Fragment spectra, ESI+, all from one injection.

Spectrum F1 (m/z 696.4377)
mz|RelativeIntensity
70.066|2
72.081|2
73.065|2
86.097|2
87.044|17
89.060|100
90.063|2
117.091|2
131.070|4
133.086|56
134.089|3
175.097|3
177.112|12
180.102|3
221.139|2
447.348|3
[M+NH4]+ of C30H62O16, probably HO-PEG15-OH, OCCOCCOCCOCCOCCOCCOCCOCCOCCOCCOCCOCCOCCOCCOCCO. Likely class: Organooxygen compounds. Estimated probability 0.89. Observed at 2.7 min.
Possible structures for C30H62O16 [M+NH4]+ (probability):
HO-PEG15-OH, OCCOCCOCCOCCOCCOCCOCCOCCOCCOCCOCCOCCOCCOCCOCCO (89%)
something else (11%)
Fragment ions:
177.112: C8H17O4+
133.086: C6H13O3+
131.070: C6H11O3+
89.060: C4H9O2+
87.044: C4H7O2+

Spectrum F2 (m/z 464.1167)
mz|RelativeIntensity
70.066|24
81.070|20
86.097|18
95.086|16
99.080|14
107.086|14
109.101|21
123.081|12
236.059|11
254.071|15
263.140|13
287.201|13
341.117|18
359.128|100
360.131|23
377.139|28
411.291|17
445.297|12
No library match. Formula: undetermined. By mass alone: 109.101 C8H13+, 107.086 C8H11+, 95.086 C7H11+, 86.097 C5H12N+, 81.070 C6H9+, 70.066 C4H8N+. Observed at 2.7 min.

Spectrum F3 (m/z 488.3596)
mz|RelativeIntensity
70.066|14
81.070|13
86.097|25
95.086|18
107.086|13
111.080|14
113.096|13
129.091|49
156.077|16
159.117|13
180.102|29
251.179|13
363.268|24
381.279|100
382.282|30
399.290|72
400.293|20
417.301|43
Ion formula probably C26H50NO7+. Likely class: Steroids and steroid derivatives. Estimated probability 0.78. Observed at 2.7 min.
Fragment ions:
417.301: C26H41O4+ loss of H9NO3
399.290: C26H39O3+ loss of H11NO4
251.179: C19H23+
180.102: C10H14NO2+
159.117: C12H15+
129.091: C7H13O2+
113.096: C7H13O+
111.080: C7H11O+
107.086: C8H11+
95.086: C7H11+
81.070: C6H9+

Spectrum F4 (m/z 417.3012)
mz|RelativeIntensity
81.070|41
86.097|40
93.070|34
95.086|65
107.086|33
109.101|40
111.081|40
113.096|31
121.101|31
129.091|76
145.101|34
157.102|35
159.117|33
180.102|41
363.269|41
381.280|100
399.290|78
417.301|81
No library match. Formula: undetermined. Neutral losses: H2O to 399.290, 2 H2O to 381.280, 3 H2O to 363.269. By mass alone: 159.117 C12H15+, 157.102 C12H13+, 145.101 C11H13+, 121.101 C9H13+, 109.101 C8H13+, 107.086 C8H11+, 95.086 C7H11+, 93.070 C7H9+, 86.097 C5H12N+, 81.070 C6H9+. Observed at 2.7 min.

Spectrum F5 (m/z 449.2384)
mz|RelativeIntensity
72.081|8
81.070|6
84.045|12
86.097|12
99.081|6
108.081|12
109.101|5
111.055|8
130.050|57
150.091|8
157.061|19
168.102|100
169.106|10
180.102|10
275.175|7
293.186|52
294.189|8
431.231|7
Ion formula probably C22H33N4O6+. The call may need more than this one scan. Estimated probability 0.61. Observed at 2.7 min.
Fragment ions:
431.231: C22H31N4O5+ loss of H2O
293.186: C16H25N2O3+ loss of C6H8N2O3
275.175: C16H23N2O2+ loss of C6H10N2O4
180.102: C10H14NO2+
168.102: C9H14NO2+
157.061: C6H9N2O3+
150.091: C9H12NO+
130.050: C5H8NO3+
111.055: C5H7N2O+
109.101: C8H13+
108.081: C7H10N+
99.081: C6H11O+
86.097: C5H12N+
84.045: C4H6NO+
81.070: C6H9+
72.081: C4H10N+

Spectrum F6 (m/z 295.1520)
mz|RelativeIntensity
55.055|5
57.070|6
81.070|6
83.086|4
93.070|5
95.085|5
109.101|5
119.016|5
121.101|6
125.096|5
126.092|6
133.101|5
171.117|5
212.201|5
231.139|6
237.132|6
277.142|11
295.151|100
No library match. Formula: undetermined. Neutral losses: H2O to 277.142. By mass alone: 171.117 C13H15+, 133.101 C10H13+, 126.092 C7H12NO+, 121.101 C9H13+, 109.101 C8H13+, 95.085 C7H11+, 93.070 C7H9+, 83.086 C6H11+, 81.070 C6H9+, 57.070 C4H9+, 55.055 C4H7+. Observed at 2.7 min.

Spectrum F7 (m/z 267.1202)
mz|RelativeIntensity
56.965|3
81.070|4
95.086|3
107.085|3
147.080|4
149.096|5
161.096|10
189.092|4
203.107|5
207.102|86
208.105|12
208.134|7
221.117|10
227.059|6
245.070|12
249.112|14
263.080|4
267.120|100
Ion formula probably C12H20NaO5+. This scan alone may not settle the call. Estimated probability 0.79. Observed at 2.7 min.
Fragment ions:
267.120: C12H20NaO5+ (precursor)
207.102: C12H15O3+ loss of H5NaO2
189.092: C12H13O2+ loss of H7NaO3
161.096: C11H13O+ loss of CH7NaO4
149.096: C10H13O+ loss of C2H7NaO4
147.080: C10H11O+ loss of C2H9NaO4
81.070: C6H9+ loss of C6H11NaO5

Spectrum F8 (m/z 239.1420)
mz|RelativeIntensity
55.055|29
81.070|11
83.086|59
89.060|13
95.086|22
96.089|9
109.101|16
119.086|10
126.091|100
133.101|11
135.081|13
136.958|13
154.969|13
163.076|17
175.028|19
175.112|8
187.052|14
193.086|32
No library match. Formula: undetermined. By mass alone: 133.101 C10H13+, 119.086 C9H11+, 109.101 C8H13+, 95.086 C7H11+, 89.060 C4H9O2+, 83.086 C6H11+, 81.070 C6H9+, 55.055 C4H7+. Observed at 2.7 min.

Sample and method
Species: Rattus norvegicus
Acquired on: Q Exactive
Material: feces
Dataset: ONR RatStudy
Keywords: Sleep Deprivation
